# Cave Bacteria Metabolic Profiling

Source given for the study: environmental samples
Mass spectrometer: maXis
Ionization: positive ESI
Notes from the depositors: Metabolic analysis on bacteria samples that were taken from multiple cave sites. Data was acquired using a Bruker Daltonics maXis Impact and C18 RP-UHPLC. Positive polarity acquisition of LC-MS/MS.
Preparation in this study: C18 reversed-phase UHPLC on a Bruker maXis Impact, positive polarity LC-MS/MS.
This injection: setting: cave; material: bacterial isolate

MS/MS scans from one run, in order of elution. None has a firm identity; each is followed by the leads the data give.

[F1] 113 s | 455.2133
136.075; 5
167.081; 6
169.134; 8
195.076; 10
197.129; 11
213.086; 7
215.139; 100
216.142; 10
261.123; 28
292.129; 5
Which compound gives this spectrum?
C20H31N4O8+; most likely C20H30N4O8 as [M+H]+. No structure assigned. Confidence 0.87.
Assigned peaks: 292.129: C14H18N3O4+ (C6H13NO4 lost); 261.123: C14H17N2O3+ (C6H14N2O5 lost); 215.139: C10H19N2O3+; 213.086: C9H13N2O4+; 197.129: C10H17N2O2+; 195.076: C9H11N2O3+; 169.134: C9H17N2O+; 167.081: C8H11N2O2+; 136.075: C8H10NO+
Ranked candidates for C20H30N4O8 [M+H]+: CC(C)C(NC(=O)C1CCCN1C(=O)C(CCC(=O)O)NC(=O)C1CCC(=O)N1)C(=O)O (in silico): 13%; other: 87%

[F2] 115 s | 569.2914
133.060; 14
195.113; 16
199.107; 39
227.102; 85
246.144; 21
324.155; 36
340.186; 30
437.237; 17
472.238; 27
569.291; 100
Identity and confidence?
C25H41N6O9+; most likely C25H40N6O9 as [M+H]+. No structure assigned. Class: Polypeptides. Confidence 0.85.
Assigned peaks: 569.291: C25H41N6O9+ (precursor); 472.238: C20H34N5O8+ (C5H7NO lost); 246.144: C10H20N3O4+; 199.107: C9H15N2O3+; 195.113: C10H15N2O2+; 133.060: C4H9N2O3+
Ranked candidates for C25H40N6O9 [M+H]+: CCC(C)C(NC(=O)C(CCC(=O)O)NC(=O)C1CCCN1C(=O)C1CCCN1)C(=O)NC(CC(N)=O)C(=O)O: 20%; CC(C)CC(NC(=O)C(CCC(=O)O)NC(=O)C1CCCN1C(=O)C1CCCN1)C(=O)NC(CC(N)=O)C(=O)O (in silico): 4%; other: 76%

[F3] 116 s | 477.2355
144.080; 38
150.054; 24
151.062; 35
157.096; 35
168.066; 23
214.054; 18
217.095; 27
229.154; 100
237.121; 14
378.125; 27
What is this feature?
C20H37N4O7S+; most likely C20H36N4O7S as [M+H]+. No structure assigned. Class: Polypeptides. This scan alone may not settle the call. Confidence 0.85.
Assigned peaks: 229.154: C11H21N2O3+; 214.054: C9H12NO3S+; 168.066: C8H10NO3+; 157.096: C7H13N2O2+; 150.054: C8H8NO2+; 144.080: C10H10N+
Ranked candidates for C20H36N4O7S [M+H]+: CCC(C)C(NC(=O)C1CCCN1C(=O)C(CCS(C)=O)NC(=O)C(N)C(C)O)C(=O)O (in silico): 7%; CC(C)CC(NC(=O)C1CCCN1C(=O)C(CCS(C)=O)NC(=O)C(N)C(C)O)C(=O)O (in silico): 3%; other: 90%

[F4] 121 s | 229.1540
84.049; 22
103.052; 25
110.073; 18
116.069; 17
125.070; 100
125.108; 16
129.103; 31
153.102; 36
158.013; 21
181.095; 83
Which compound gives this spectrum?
Best ion formula, uncertain: C11H21N2O3+. This scan alone may not settle the call. Confidence 0.76.
Assigned peaks: 153.102: C8H13N2O+ (C3H8O2 lost); 129.103: C6H13N2O+ (C5H8O2 lost); 125.108: C7H13N2+ (C4H8O3 lost); 125.070: C6H9N2O+ (C5H12O2 lost); 116.069: C5H10NO2+ (C6H11NO lost); 103.052: C3H7N2O2+ (C8H14O lost)

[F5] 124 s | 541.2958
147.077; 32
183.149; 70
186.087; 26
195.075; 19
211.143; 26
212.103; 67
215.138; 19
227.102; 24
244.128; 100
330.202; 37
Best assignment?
No formula scored well. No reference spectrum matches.

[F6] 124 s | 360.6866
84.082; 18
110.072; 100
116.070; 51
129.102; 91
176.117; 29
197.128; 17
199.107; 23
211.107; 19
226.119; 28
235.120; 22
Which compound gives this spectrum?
By mass alone: 116.070 C5H10NO2+, 84.082 C5H10N+. Possible markers: 84.082 (lysine or pipecolate immonium). No formula scored well. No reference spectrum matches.

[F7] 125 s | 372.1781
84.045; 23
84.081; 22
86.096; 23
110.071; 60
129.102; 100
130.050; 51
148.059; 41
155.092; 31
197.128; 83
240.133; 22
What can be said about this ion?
By mass alone: 86.096 C5H12N+, 84.081 C5H10N+. Possible markers: 86.096 (leucine or isoleucine immonium), 84.081 (lysine or pipecolate immonium). No formula scored well. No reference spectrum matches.

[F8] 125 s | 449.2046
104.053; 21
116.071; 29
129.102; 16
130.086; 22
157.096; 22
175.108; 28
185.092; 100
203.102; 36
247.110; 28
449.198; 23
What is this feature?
[M+H]+ of C18H32N4O7S; a weak lead is CSCCC(NC(=O)C(NC(=O)C(N)C(C)O)C(C)O)C(=O)N1CCCC1C(=O)O or something close to it. Class: Carboxylic acids and derivatives. Confidence 0.56.
Assigned peaks: 247.110: C10H19N2O3S+; 203.102: C8H15N2O4+; 185.092: C8H13N2O3+; 175.108: C7H15N2O3+; 157.096: C7H13N2O2+; 130.086: C6H12NO2+; 129.102: C6H13N2O+; 116.071: C5H10NO2+; 104.053: C4H10NS+
Ranked candidates for C18H32N4O7S [M+H]+: CSCCC(NC(=O)C(NC(=O)C(N)C(C)O)C(C)O)C(=O)N1CCCC1C(=O)O: 56%; other: 44%
